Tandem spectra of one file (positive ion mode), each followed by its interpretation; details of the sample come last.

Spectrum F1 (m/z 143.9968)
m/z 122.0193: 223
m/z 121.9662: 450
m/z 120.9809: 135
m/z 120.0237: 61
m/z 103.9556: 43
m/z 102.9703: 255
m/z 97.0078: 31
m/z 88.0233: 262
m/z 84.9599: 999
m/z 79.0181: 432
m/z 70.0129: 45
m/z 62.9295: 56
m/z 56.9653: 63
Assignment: Reads as inorganic or metal-containing ion. This scan alone may not settle the call. Confidence 0.78. Eluted at 1.7 min.

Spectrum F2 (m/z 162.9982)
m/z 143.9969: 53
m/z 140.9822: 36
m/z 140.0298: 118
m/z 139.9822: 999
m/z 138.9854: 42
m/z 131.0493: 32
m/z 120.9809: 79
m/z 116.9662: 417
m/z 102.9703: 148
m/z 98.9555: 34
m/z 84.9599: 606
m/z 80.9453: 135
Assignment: Reads as inorganic or metal-containing ion. This scan alone may not settle the call. Confidence 0.78. Eluted at 1.7 min.

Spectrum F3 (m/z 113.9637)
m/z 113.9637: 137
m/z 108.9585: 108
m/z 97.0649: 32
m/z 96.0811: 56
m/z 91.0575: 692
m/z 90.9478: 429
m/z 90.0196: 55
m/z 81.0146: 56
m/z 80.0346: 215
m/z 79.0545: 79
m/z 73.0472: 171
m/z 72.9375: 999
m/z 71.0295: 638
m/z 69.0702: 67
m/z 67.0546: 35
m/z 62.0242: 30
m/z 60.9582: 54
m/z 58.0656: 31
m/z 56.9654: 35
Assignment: Probably not a sample metabolite as such: iron adduct ion, FeC2H4NO+. Confidence 0.97. Eluted at 1.7 min.

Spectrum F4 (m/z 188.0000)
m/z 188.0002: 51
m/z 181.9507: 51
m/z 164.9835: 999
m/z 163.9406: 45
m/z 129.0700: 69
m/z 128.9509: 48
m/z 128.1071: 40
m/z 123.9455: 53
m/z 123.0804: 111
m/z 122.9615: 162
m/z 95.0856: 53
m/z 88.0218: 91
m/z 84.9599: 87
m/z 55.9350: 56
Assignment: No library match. Formula: undetermined. Eluted at 1.7 min.

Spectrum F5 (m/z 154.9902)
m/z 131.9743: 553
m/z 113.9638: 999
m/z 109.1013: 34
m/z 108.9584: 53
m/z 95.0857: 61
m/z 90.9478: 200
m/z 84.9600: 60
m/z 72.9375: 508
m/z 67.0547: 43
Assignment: Reads as inorganic or metal-containing ion. Confidence 0.80. Eluted at 1.7 min.

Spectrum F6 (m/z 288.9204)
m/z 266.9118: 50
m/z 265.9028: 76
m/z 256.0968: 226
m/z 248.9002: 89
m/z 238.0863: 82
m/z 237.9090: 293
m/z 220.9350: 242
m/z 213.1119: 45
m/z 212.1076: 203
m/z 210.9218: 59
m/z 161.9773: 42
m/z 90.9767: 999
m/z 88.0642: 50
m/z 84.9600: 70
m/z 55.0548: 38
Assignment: Reads as inorganic or metal-containing ion. Confidence 0.80. Eluted at 1.7 min.

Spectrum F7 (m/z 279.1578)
m/z 256.9073: 47
m/z 237.9090: 61
m/z 228.9121: 81
m/z 218.9301: 74
m/z 200.9194: 61
m/z 149.0235: 999 = C8H5O3+
m/z 84.9599: 137
m/z 80.9481: 65
m/z 75.0019: 34
m/z 69.9884: 33
m/z 57.0705: 199 = C4H9+
Assignment: Likely Diisobutyl phthalate, CC(C)COC(=O)c1ccccc1C(=O)OCC(C)C or a close isomer (C16H22O4, [M+H]+). Class: Benzene and substituted derivatives. Confidence 0.79. Eluted at 1.7 min.
Chance of each structure for C16H22O4 [M+H]+: Dibutyl phthalate, CCCCOC(=O)c1ccccc1C(=O)OCCCC: 0.30; Diisobutyl phthalate, CC(C)COC(=O)c1ccccc1C(=O)OCC(C)C: 0.10; something else: 0.60

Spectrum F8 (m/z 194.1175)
m/z 194.1177: 999 = C11H16NO2+ precursor
m/z 170.9728: 46
m/z 142.9786: 19
m/z 136.0476: 21
m/z 135.0441: 488 = C8H7O2+ (loss of C3H9N)
m/z 111.9685: 17
m/z 109.9588: 50
m/z 107.0491: 28 = C7H7O+ (loss of C4H9NO)
m/z 89.0598: 21
m/z 59.0497: 27 = C3H7O+
m/z 58.0657: 156 = C3H8N+
Assignment: Tentatively (4-carboxyphenyl)methyl-trimethylazanium, C[N+](C)(C)Cc1ccc(C(=O)O)cc1 (C11H16NO2, [M]+). Confidence 0.56. Eluted at 1.7 min.
Chance of each structure for C11H16NO2 [M]+: (4-carboxyphenyl)methyl-trimethylazanium, C[N+](C)(C)Cc1ccc(C(=O)O)cc1: 0.56; (3-carboxyphenyl)methyl-trimethylazanium, C[N+](C)(C)Cc1cccc(C(=O)O)c1: 0.06; something else: 0.38

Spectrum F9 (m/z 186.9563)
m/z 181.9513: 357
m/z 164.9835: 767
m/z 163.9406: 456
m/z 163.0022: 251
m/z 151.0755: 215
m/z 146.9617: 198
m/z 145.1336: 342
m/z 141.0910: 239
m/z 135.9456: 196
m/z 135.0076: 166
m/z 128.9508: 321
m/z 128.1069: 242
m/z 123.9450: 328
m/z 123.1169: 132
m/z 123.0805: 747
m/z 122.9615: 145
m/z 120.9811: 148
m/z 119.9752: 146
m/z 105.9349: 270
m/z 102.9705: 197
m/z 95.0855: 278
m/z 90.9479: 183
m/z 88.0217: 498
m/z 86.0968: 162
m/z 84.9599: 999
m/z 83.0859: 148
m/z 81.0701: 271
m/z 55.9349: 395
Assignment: Reads as inorganic or metal-containing ion. Confidence 0.80. Eluted at 1.8 min.

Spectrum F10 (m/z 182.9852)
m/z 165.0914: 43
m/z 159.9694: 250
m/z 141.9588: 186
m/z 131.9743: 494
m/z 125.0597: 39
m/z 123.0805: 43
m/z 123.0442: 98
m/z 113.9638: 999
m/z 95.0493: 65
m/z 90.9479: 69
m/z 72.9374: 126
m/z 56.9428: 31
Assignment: Probably not a sample metabolite as such: iron adduct ion, FeC5H7N2O2+. Confidence 0.93. Eluted at 1.8 min.

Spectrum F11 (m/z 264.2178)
m/z 264.2172: 319 = C13H30NO4+ precursor
m/z 247.1337: 45
m/z 246.2070: 999 = C13H28NO3+ (loss of H2O)
m/z 240.9086: 54
m/z 228.1968: 173 = C13H26NO2+ (loss of 2 H2O)
m/z 198.0191: 393
m/z 172.9530: 55
m/z 95.0859: 44 = C7H11+
m/z 91.0543: 41 = C7H7+
m/z 88.0757: 55 = C4H10NO+
m/z 84.9599: 40
m/z 79.0533: 38
m/z 51.9709: 42
Assignment: Likely formula C13H29NO4 ([M+H]+, ion C13H30NO4+). Confidence 0.75. Eluted at 1.8 min.

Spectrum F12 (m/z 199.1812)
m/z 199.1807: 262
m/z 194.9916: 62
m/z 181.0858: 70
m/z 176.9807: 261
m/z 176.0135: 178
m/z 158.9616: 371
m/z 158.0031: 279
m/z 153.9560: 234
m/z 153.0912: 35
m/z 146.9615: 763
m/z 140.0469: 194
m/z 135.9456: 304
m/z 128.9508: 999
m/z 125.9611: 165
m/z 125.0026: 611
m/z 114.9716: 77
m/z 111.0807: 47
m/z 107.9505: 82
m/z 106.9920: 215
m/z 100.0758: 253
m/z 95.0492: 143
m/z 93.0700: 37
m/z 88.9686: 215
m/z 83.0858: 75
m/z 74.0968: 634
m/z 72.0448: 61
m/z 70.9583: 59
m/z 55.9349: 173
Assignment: Tentative composition C11H23N2O+. This scan alone may not settle the call. Much of the strong signal is not assigned to this ion. Eluted at 1.8 min.

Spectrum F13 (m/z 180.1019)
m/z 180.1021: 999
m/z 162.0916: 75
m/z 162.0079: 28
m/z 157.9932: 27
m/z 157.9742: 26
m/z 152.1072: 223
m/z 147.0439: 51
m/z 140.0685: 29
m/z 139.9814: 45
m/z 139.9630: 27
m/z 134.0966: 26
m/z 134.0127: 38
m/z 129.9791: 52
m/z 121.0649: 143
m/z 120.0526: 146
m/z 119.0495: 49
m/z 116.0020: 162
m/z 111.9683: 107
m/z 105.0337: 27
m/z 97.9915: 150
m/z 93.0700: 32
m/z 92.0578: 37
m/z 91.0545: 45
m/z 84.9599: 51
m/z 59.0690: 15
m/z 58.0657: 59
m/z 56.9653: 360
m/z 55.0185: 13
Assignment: Composition C10H14NO2+; not identified further. Eluted at 1.8 min.

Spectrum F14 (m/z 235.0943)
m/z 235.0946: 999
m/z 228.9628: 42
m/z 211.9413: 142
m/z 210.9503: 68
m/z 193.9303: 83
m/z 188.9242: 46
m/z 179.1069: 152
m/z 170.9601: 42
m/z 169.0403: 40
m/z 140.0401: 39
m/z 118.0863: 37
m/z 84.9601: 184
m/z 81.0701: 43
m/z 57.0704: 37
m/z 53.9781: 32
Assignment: Composition C11H16NaO4+; not identified further. Another ion of the same compound would help confirm this. Eluted at 1.8 min.

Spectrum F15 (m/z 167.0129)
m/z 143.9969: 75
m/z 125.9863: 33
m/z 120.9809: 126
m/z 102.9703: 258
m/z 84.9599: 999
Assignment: Reads as inorganic or metal-containing ion. Confidence 0.80. Eluted at 1.8 min.

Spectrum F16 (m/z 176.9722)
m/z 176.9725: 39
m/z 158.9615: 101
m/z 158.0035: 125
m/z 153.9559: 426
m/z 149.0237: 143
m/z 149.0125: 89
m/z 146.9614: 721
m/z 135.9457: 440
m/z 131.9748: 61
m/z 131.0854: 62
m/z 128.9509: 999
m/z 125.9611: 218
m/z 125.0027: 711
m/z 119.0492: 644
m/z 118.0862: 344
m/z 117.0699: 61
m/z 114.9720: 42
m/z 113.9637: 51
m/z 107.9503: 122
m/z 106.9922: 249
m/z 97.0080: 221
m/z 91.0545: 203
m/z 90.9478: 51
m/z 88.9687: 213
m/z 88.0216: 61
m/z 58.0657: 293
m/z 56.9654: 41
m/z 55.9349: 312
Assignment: Probably not a sample metabolite as such: iron adduct ion, FeC3H7NO4+. Confidence 0.92. Eluted at 1.8 min.

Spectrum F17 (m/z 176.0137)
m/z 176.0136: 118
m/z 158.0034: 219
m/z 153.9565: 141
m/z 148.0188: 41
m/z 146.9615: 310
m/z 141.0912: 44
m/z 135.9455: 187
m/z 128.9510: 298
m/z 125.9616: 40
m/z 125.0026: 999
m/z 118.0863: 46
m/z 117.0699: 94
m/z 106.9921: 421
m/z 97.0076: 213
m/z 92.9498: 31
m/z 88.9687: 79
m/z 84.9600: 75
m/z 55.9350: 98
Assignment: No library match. Formula: undetermined. Neutral losses: H2O to 158.0034. Eluted at 1.8 min.

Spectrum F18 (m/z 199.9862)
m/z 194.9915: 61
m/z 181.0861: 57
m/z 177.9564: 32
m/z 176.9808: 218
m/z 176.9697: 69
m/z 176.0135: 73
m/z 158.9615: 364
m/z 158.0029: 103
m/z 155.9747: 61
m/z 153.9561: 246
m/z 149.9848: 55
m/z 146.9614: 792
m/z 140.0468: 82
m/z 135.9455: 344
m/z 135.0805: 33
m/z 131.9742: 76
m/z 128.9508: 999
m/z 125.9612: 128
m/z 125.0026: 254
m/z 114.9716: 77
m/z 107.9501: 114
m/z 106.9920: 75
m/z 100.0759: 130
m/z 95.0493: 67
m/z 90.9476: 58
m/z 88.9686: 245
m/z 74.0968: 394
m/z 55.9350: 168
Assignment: Reads as inorganic or metal-containing ion. Confidence 0.80. Eluted at 1.8 min.

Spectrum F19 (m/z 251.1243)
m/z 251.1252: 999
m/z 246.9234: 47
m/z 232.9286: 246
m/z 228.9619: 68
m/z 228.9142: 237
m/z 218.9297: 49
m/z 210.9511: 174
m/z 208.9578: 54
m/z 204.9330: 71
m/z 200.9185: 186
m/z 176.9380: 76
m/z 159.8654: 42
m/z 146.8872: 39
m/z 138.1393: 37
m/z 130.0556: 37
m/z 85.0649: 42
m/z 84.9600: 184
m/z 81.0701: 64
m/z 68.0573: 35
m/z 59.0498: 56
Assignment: Reads as inorganic or metal-containing ion. Confidence 0.80. Eluted at 1.9 min.

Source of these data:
Sample origin: Homo sapiens
MS platform: Q Exactive
Method: C18 positive ESI, Q Exactive
Study: Amerindians UrbanizationGradient
